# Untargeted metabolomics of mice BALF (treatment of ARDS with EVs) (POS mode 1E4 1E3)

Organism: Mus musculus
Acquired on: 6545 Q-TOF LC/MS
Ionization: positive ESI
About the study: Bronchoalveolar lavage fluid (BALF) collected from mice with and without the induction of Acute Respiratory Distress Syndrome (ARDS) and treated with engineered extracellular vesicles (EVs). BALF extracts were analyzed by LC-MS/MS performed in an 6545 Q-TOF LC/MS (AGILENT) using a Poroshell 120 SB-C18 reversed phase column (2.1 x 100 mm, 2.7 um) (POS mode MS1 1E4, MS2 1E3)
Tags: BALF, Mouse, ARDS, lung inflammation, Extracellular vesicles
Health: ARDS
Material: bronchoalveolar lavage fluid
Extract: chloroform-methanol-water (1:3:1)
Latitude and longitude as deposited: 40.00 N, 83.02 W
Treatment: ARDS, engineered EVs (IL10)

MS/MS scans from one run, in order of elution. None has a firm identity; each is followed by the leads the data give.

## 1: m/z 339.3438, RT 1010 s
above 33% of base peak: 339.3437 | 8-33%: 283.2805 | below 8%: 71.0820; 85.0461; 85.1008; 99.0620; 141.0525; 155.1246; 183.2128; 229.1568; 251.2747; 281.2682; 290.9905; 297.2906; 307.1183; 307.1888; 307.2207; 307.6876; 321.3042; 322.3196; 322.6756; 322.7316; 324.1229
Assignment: Neutral losses: C4H8 to 283.2805. No formula scored well. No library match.

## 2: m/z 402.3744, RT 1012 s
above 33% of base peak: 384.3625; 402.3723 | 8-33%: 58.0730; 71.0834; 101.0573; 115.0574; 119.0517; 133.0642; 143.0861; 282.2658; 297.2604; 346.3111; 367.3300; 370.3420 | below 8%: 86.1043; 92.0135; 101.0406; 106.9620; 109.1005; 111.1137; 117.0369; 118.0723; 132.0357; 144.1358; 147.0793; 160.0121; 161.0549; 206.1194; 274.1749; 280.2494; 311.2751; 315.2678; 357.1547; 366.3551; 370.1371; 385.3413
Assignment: Neutral losses: H2O to 384.3625. Formula candidates: C24H52NOS+ (39% of fragment height). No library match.

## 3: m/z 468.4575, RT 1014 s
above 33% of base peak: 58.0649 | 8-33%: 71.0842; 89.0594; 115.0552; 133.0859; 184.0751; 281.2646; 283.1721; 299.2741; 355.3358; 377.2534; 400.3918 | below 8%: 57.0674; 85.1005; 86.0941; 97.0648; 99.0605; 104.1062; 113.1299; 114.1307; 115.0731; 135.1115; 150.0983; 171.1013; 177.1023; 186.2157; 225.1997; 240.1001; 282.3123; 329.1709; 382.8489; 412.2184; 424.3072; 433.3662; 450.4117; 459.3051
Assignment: No formula scored well. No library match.

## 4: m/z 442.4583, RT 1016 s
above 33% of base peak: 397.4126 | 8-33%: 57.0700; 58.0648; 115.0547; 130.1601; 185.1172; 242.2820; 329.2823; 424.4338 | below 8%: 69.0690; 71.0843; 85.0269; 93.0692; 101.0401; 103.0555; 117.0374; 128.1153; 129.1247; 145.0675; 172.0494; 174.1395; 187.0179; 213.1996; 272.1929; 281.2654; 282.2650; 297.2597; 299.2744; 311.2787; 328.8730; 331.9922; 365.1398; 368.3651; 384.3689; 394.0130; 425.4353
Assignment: No formula scored well. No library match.

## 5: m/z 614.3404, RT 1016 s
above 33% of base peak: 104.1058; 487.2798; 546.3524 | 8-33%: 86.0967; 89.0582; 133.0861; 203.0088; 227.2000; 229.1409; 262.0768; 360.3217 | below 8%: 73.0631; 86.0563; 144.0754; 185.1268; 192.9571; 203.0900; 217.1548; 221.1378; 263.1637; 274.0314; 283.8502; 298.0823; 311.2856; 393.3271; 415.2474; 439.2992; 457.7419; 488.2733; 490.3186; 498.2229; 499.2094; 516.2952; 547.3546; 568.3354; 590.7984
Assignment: No formula scored well. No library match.

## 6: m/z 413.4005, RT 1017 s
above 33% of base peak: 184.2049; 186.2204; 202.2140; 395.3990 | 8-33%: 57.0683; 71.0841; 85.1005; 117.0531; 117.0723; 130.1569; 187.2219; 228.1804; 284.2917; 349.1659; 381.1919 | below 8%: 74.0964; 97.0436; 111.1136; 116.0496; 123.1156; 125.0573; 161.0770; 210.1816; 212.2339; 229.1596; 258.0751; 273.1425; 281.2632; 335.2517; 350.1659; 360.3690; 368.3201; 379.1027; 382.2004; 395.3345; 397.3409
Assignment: No formula scored well. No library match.

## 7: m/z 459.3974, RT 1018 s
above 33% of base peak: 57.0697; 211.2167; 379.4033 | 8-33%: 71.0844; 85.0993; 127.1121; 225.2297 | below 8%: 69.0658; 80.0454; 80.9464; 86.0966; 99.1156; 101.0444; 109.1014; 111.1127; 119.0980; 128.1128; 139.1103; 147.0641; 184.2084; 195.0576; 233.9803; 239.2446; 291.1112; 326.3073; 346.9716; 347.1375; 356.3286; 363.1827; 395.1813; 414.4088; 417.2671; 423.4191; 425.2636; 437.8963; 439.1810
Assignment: No formula scored well. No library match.

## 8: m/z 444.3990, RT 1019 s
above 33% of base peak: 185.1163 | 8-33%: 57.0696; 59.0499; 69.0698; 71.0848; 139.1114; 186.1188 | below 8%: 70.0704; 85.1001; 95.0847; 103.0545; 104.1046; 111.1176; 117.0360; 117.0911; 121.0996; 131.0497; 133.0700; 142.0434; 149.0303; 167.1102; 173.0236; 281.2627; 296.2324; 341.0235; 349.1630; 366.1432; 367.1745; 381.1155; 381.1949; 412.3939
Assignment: No formula scored well. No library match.

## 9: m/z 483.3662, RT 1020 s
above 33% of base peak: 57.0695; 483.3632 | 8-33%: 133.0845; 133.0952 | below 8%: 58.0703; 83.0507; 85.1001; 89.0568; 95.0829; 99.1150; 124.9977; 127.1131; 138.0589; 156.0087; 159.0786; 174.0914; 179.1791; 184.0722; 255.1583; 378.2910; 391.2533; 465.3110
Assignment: No formula scored well. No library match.

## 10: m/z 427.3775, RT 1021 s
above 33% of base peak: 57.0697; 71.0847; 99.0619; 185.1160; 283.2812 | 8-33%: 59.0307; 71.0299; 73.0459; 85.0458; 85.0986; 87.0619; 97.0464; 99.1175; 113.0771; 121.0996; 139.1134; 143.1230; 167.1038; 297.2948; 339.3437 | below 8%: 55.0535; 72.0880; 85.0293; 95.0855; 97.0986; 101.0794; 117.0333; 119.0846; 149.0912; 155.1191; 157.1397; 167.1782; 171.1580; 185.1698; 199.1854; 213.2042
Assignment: Main product ions: 185.1160 C10H17O3+, 121.0996 C9H13+, 71.0847 C5H11+, 57.0697 C4H9+. Likely formula C26H50O4 ([M+H]+, ion C26H51O4+). Some main peaks are unassigned, so the spectrum may be mixed.

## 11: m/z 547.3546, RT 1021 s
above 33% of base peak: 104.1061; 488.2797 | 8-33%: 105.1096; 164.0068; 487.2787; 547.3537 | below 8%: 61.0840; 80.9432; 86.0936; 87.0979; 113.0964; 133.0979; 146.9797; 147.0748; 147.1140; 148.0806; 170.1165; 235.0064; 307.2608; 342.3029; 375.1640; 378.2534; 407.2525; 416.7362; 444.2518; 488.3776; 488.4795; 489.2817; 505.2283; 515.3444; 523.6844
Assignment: Neutral losses: C3H9N to 488.2797. Composition C26H54NNaO7P+; not identified further. What was isolated is the M+1 isotope of that ion.

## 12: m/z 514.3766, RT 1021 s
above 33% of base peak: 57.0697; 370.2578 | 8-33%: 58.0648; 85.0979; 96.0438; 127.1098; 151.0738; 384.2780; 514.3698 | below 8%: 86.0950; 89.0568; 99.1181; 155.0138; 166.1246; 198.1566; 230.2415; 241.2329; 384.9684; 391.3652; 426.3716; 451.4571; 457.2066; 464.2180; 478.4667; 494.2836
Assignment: No formula scored well. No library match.

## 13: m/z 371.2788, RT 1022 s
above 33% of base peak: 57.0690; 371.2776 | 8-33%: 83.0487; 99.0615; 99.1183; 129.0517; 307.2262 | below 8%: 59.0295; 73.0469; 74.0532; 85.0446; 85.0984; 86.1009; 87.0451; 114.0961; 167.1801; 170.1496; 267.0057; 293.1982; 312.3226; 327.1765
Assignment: Formula candidates: C21H39O5+ (31% of fragment height). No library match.

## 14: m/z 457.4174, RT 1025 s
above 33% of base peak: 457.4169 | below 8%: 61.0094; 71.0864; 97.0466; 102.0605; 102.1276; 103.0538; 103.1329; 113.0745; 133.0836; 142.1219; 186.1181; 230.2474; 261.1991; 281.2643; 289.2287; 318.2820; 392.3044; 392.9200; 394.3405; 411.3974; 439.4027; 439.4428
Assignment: No formula scored well. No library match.

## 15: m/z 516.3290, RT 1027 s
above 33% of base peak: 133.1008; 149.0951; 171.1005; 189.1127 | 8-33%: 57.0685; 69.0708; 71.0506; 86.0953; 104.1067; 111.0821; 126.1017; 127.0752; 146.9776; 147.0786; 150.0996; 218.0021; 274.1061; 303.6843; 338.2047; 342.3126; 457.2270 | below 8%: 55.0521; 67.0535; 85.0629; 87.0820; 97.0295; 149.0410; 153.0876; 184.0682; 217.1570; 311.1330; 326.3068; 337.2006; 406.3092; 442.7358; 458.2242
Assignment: No formula scored well. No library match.
